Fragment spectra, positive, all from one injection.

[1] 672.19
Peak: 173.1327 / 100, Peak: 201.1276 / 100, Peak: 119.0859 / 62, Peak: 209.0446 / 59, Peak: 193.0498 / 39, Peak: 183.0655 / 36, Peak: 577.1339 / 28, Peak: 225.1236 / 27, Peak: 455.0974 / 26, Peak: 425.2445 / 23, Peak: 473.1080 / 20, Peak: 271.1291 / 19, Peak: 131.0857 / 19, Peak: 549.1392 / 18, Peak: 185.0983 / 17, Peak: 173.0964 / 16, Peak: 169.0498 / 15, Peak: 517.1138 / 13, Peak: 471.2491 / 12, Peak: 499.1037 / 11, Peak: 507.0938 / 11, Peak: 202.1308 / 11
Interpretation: Low-mass fragments fit 131.0857 C10H11+, 119.0859 C9H11+. No formula scored well. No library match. Retention 35.2 min.

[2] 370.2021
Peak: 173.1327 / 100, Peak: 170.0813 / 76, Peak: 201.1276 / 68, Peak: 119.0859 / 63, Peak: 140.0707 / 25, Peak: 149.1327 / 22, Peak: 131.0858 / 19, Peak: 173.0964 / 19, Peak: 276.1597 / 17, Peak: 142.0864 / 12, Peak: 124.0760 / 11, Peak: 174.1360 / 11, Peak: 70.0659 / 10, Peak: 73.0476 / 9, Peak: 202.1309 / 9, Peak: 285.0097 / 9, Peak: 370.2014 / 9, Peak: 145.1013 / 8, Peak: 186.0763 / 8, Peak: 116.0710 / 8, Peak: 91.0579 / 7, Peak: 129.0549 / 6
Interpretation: Low-mass fragments fit 149.1327 C11H17+, 145.1013 C11H13+, 131.0858 C10H11+, 119.0859 C9H11+, 116.0710 C5H10NO2+, 70.0659 C4H8N+. No formula scored well. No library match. Retention 35.2 min.

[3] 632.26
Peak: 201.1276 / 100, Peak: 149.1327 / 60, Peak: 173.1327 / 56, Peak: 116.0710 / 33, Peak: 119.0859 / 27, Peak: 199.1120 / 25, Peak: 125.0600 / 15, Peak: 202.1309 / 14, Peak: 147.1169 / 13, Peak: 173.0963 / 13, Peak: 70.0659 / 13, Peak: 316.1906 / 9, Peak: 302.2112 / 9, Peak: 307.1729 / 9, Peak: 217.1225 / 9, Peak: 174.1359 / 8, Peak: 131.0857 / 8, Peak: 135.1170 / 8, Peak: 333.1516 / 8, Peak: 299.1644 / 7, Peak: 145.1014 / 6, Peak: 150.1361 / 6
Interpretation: Low-mass fragments fit 149.1327 C11H17+, 147.1169 C11H15+, 145.1014 C11H13+, 131.0857 C10H11+, 119.0859 C9H11+, 116.0710 C5H10NO2+, 70.0659 C4H8N+. No formula scored well. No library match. Retention 35.2 min.

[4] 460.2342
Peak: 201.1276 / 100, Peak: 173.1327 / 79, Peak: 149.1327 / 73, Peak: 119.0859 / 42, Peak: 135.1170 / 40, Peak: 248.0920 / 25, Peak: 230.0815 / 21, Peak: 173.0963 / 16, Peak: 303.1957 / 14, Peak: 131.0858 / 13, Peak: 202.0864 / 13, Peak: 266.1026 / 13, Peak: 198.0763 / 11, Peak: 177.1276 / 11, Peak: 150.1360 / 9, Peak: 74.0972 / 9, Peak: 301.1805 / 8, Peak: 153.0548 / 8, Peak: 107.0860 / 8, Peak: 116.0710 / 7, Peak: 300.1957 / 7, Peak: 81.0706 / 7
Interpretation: Low-mass fragments fit 149.1327 C11H17+, 131.0858 C10H11+, 119.0859 C9H11+, 116.0710 C5H10NO2+, 107.0860 C8H11+, 81.0706 C6H9+, 74.0972 C4H12N+. No formula scored well. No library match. Retention 35.2 min.

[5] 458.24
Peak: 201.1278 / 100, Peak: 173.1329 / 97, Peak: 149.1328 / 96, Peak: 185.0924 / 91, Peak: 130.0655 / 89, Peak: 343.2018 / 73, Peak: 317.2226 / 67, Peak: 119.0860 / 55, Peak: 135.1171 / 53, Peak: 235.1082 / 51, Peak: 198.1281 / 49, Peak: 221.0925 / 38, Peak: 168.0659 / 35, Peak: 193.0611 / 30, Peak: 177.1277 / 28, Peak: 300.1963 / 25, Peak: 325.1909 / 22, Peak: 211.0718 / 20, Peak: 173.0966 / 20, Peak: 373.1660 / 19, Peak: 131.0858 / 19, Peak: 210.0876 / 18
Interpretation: Low-mass fragments fit 149.1328 C11H17+, 131.0858 C10H11+, 130.0655 C9H8N+, 119.0860 C9H11+. No formula scored well. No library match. Retention 35.3 min.

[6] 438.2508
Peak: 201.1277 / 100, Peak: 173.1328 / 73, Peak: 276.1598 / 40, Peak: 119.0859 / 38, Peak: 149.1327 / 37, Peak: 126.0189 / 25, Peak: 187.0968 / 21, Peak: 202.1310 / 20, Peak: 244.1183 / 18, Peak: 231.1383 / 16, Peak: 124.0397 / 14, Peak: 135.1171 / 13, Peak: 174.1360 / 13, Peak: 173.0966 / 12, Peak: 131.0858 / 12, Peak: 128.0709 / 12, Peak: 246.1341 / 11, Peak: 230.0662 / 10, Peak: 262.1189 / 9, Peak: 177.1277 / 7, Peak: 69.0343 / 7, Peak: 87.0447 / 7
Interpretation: Low-mass fragments fit 149.1327 C11H17+, 131.0858 C10H11+, 126.0189 C5H4NO3+, 124.0397 C6H6NO2+, 119.0859 C9H11+, 87.0447 C4H7O2+, 69.0343 C4H5O+. No formula scored well. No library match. Retention 35.3 min.

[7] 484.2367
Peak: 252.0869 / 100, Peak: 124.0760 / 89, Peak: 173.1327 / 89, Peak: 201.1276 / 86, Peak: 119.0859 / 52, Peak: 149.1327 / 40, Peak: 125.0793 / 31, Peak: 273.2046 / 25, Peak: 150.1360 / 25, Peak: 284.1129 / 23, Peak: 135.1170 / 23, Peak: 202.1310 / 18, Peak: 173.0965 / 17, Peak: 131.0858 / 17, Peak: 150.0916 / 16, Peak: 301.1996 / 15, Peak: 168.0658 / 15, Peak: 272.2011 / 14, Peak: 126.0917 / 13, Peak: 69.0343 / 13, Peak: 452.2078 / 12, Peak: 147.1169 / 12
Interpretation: Low-mass fragments fit 149.1327 C11H17+, 147.1169 C11H15+, 131.0858 C10H11+, 119.0859 C9H11+, 69.0343 C4H5O+. No formula scored well. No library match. Retention 35.3 min.

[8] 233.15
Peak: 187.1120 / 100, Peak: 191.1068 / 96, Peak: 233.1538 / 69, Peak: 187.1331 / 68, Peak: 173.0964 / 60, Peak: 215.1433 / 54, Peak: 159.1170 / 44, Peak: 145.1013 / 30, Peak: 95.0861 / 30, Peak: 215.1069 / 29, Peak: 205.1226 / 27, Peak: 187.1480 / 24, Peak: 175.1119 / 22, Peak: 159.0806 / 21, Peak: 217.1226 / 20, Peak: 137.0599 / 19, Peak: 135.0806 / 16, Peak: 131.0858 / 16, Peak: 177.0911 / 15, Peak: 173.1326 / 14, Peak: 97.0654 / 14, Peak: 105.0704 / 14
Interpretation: Low-mass fragments fit 97.0654 C6H9O+, 95.0861 C7H11+. No formula scored well. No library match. Retention 35.3 min.

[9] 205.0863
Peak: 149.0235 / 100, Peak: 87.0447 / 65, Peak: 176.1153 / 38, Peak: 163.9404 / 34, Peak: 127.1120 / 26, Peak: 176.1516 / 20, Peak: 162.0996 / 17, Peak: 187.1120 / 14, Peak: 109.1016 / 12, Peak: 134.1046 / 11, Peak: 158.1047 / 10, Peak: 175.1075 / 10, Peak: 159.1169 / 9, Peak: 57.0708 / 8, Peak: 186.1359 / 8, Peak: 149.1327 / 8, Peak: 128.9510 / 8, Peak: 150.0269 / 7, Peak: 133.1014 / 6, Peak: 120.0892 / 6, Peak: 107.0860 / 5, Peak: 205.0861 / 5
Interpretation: Low-mass fragments fit 133.1014 C10H13+, 107.0860 C8H11+, 87.0447 C4H7O2+, 57.0708 C4H9+. No formula scored well. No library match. Retention 35.4 min.

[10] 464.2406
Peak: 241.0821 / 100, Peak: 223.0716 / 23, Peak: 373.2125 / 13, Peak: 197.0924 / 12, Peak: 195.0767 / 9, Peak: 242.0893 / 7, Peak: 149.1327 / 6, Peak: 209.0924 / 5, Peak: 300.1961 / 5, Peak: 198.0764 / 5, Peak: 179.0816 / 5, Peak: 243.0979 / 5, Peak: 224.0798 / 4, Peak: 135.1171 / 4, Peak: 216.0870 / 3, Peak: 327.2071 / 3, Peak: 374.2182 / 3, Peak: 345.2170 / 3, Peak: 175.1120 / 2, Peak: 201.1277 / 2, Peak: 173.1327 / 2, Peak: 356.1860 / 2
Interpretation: Low-mass fragments fit 149.1327 C11H17+. No formula scored well. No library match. Retention 35.4 min.

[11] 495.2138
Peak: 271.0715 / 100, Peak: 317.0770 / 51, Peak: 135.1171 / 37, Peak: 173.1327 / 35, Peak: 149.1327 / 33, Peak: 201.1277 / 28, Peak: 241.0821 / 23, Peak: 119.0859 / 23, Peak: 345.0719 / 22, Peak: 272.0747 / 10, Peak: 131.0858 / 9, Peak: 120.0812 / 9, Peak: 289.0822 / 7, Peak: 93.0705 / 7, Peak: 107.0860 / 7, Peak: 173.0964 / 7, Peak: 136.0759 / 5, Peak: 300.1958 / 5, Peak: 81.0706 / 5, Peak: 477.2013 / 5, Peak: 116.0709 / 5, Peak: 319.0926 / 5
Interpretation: Low-mass fragments fit 149.1327 C11H17+, 131.0858 C10H11+, 120.0812 C8H10N+, 119.0859 C9H11+, 107.0860 C8H11+, 93.0705 C7H9+, 81.0706 C6H9+. No formula scored well. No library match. Retention 35.4 min.

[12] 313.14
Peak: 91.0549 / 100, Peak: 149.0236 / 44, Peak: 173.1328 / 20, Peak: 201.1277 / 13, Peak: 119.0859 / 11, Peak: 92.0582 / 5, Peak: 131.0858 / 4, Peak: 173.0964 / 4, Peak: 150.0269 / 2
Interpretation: Low-mass fragments fit 119.0859 C9H11+, 91.0549 C7H7+. No formula scored well. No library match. Retention 35.4 min.

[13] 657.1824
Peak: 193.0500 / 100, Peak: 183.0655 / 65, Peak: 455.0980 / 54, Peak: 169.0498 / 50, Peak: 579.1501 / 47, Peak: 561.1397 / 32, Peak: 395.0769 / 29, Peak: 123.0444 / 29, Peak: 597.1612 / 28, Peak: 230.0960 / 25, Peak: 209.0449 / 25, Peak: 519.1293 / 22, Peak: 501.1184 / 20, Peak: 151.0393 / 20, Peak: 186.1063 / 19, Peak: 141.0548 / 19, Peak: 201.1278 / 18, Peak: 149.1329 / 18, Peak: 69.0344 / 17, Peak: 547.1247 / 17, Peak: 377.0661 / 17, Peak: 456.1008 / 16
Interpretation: Low-mass fragments fit 149.1329 C11H17+, 123.0444 C7H7O2+, 69.0344 C4H5O+. No formula scored well. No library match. Retention 35.5 min.

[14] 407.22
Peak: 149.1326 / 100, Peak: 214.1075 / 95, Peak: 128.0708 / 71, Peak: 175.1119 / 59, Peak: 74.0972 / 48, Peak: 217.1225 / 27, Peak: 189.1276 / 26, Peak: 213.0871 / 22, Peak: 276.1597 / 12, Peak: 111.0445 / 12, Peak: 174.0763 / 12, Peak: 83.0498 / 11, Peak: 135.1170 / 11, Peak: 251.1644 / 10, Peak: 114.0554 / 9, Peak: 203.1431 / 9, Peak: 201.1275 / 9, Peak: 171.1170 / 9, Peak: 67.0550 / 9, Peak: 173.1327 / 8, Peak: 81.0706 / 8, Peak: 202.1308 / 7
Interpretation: Low-mass fragments fit 171.1170 C13H15+, 149.1326 C11H17+, 114.0554 C5H8NO2+, 111.0445 C6H7O2+, 83.0498 C5H7O+, 81.0706 C6H9+, 74.0972 C4H12N+, 67.0550 C5H7+. No formula scored well. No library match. Retention 35.5 min.

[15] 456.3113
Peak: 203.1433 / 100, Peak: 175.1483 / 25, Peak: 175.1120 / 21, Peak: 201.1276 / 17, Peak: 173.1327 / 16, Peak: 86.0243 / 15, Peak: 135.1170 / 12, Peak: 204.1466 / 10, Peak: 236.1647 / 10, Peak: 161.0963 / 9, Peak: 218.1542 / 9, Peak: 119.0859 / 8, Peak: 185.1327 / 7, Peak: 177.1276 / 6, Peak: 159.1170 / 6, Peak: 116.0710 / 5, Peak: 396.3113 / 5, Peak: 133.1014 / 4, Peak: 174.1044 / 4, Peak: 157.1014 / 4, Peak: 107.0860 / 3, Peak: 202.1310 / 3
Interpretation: Low-mass fragments fit 159.1170 C12H15+, 119.0859 C9H11+, 86.0243 C3H4NO2+. No formula scored well. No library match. Retention 35.6 min.

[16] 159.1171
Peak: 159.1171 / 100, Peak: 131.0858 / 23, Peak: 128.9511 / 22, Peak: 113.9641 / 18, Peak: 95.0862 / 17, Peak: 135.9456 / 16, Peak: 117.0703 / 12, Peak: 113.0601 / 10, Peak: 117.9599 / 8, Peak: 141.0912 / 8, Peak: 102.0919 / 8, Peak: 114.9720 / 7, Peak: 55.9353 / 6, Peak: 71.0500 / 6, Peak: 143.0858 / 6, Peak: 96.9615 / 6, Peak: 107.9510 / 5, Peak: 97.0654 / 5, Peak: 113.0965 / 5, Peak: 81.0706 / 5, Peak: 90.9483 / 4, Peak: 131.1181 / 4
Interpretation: Low-mass fragments fit 143.0858 C11H11+, 131.0858 C10H11+, 117.0703 C9H9+, 95.0862 C7H11+, 81.0706 C6H9+. No formula scored well. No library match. Retention 35.6 min.

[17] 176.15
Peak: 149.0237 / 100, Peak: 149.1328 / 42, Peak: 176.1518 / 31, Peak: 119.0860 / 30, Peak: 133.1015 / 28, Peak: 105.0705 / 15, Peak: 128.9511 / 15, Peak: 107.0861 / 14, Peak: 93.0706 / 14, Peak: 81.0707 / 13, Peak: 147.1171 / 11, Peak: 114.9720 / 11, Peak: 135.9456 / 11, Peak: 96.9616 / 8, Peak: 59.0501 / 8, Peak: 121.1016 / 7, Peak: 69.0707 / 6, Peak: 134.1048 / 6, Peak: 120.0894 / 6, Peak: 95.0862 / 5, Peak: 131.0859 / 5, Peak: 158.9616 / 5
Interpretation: No formula scored well. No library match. Retention 35.6 min.

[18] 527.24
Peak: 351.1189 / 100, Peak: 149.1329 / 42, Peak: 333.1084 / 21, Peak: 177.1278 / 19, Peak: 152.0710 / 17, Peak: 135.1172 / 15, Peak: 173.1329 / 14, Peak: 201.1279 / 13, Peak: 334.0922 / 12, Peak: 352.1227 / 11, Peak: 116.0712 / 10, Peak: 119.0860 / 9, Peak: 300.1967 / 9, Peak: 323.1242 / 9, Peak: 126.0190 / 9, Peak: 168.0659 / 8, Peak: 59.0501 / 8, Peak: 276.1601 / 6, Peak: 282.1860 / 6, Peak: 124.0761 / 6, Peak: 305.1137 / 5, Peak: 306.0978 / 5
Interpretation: Low-mass fragments fit 149.1329 C11H17+, 126.0190 C5H4NO3+, 124.0761 C7H10NO+, 119.0860 C9H11+, 116.0712 C5H10NO2+, 59.0501 C3H7O+. No formula scored well. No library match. Retention 35.6 min.

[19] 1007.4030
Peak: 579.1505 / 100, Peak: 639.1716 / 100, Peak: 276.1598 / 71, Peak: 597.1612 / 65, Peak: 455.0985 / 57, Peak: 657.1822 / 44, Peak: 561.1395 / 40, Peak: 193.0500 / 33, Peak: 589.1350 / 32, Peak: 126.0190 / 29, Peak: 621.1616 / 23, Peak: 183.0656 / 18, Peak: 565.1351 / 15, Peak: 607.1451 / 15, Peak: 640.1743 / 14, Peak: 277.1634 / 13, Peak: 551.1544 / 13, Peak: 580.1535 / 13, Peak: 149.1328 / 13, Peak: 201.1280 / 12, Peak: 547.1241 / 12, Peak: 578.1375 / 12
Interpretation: Low-mass fragments fit 149.1328 C11H17+, 126.0190 C5H4NO3+. No formula scored well. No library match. Retention 35.7 min.

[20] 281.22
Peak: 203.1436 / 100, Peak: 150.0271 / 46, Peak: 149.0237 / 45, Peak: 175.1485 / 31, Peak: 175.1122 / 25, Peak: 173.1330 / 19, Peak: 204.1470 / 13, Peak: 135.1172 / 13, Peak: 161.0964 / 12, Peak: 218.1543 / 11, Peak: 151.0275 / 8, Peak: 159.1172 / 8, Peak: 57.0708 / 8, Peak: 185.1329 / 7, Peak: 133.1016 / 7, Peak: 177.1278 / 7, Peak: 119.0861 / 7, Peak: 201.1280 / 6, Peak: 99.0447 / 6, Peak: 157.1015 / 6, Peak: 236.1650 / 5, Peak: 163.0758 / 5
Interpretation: Low-mass fragments fit 57.0708 C4H9+. No formula scored well. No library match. Retention 35.7 min.

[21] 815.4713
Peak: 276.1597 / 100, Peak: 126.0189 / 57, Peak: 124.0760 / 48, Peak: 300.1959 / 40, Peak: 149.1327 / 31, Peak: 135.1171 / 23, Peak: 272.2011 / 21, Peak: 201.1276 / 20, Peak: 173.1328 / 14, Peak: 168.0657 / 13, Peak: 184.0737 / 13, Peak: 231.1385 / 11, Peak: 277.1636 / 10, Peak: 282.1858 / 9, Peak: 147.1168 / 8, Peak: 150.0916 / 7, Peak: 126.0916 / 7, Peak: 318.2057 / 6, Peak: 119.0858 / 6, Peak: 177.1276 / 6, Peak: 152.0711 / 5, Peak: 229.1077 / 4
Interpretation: Low-mass fragments fit 149.1327 C11H17+, 147.1168 C11H15+, 126.0189 C5H4NO3+, 119.0858 C9H11+. No formula scored well. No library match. Retention 35.7 min.

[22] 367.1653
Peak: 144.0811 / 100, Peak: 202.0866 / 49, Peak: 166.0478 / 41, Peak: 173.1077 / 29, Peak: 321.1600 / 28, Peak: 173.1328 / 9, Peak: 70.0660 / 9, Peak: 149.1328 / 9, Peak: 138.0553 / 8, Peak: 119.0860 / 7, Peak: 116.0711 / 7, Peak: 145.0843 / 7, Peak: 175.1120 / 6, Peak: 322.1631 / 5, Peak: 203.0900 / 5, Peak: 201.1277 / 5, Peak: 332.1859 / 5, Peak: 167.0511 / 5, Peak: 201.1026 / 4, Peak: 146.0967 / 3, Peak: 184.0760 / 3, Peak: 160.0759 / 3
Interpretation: Low-mass fragments fit 173.1077 C11H13N2+, 149.1328 C11H17+, 144.0811 C10H10N+, 119.0860 C9H11+, 116.0711 C5H10NO2+, 70.0660 C4H8N+. No formula scored well. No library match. Retention 35.7 min.

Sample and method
Organism or sample type: Aspergillus aculeatus
Acquired on: Q Exactive
Data set: FAC-MS A terreus
Tags: FAC-MS
MassIVE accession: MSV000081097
